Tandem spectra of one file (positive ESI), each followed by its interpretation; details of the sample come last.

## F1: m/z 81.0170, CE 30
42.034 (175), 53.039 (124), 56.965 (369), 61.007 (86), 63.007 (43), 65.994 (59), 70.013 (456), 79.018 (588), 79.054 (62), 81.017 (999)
By mass alone: 42.034 C2H4N+. The spectrum may be mixed. Observed at 0.2 min.

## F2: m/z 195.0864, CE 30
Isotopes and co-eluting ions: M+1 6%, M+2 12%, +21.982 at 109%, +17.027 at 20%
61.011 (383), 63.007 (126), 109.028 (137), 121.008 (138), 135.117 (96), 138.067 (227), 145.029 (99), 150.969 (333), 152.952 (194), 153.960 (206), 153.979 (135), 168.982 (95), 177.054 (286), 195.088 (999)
By mass alone: 138.067 C6H8N3O+. Observed at 0.2 min.

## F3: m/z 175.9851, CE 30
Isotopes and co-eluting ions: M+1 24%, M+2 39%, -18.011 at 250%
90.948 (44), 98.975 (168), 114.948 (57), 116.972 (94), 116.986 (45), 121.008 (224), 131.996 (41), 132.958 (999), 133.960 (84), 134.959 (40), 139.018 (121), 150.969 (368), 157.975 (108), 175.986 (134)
Reads as inorganic or metal-containing ion. Confidence 0.80. Observed at 0.2 min.

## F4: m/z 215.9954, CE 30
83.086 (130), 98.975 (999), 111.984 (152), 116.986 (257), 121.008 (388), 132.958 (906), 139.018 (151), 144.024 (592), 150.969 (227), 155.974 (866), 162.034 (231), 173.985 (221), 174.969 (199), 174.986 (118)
Losses from the precursor: C2H4O2 to 155.974. The spectrum may be mixed. Observed at 0.2 min.

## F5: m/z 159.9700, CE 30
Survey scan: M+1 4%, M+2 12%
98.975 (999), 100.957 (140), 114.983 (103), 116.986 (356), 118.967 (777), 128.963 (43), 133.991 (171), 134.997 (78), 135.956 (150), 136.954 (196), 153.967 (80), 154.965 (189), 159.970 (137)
Reads as inorganic or metal-containing ion. Confidence 0.80. Observed at 0.2 min.

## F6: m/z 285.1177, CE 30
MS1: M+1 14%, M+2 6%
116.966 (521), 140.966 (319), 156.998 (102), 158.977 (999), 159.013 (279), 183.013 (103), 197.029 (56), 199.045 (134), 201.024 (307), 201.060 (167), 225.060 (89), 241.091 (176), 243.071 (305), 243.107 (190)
Losses from the precursor: C2H2O to 243.107, C3H6 to 243.071. Observed at 0.2 min.

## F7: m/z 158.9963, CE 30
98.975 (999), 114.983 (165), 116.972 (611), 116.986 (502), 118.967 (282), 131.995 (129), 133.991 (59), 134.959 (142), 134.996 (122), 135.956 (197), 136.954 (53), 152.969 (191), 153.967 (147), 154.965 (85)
Reads as inorganic or metal-containing ion. Confidence 0.80. The spectrum may be mixed. Observed at 0.2 min.

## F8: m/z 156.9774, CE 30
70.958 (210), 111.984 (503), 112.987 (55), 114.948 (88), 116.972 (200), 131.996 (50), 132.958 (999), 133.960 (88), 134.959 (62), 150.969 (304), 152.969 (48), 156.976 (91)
Reads as inorganic or metal-containing ion. Confidence 0.80. The spectrum may be mixed. Observed at 0.2 min.

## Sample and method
Organism or sample type: Medicago sativa (alfalfa silage)
MS platform: Thermo Orbitrap Exploris 120
Method: positive mode
Material: alfalfa silage
Treatment: no inoculation (water spray control)
Run details: factor: No inoculation; chromatography: Reversed phase; Phenomenex Kinetex HILIC (50 x 2.1 mm, 2.6 μm); sample source: CK Silage
Data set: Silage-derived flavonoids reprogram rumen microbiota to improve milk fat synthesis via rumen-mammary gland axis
